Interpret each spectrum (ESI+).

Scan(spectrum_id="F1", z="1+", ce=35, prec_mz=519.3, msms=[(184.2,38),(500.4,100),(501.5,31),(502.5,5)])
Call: Best ion formula, uncertain: C30H47O7+. This spectrum alone may not be enough to confirm it. Elutes at 38.1 min.

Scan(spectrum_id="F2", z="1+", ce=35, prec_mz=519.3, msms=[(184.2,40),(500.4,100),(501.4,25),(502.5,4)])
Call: Best ion formula, uncertain: C30H47O7+. This spectrum alone may not be enough to confirm it. Elutes at 38.2 min.

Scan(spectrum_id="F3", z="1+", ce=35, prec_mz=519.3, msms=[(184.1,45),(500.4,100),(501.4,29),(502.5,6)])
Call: Best ion formula, uncertain: C30H47O7+. This spectrum alone may not be enough to confirm it. Elutes at 38.0 min.

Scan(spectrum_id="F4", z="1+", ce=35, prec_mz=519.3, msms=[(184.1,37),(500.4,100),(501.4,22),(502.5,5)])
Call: Best ion formula, uncertain: C30H47O7+. This spectrum alone may not be enough to confirm it. Elutes at 38.2 min.

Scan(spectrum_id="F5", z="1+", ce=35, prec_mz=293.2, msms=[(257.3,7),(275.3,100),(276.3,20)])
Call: Best ion formula, uncertain: C18H29O3+. This spectrum alone may not be enough to confirm it. Elutes at 39.1 min.

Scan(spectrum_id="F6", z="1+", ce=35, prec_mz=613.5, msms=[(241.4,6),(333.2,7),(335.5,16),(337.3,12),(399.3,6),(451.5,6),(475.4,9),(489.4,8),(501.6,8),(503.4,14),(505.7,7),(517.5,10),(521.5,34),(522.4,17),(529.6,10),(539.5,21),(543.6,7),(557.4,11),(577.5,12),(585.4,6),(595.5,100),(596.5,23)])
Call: Best ion formula, uncertain: C39H65O5+. This spectrum alone may not be enough to confirm it. Elutes at 43.0 min.

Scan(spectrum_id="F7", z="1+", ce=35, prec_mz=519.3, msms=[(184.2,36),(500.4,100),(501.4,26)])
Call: Best ion formula, uncertain: C30H47O7+. This spectrum alone may not be enough to confirm it. Elutes at 38.2 min.

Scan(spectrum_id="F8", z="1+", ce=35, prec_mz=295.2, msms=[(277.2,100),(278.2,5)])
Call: Best ion formula, uncertain: C18H31O3+. This spectrum alone may not be enough to confirm it. Elutes at 41.7 min.

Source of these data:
Study organism: Solanum melongena
MS platform: LTQ-FT (Thermo Fisher Scientific)
This injection: organism: Solanum melongena; tissue: peel of fruit; cultivar: Senryounigou
Title: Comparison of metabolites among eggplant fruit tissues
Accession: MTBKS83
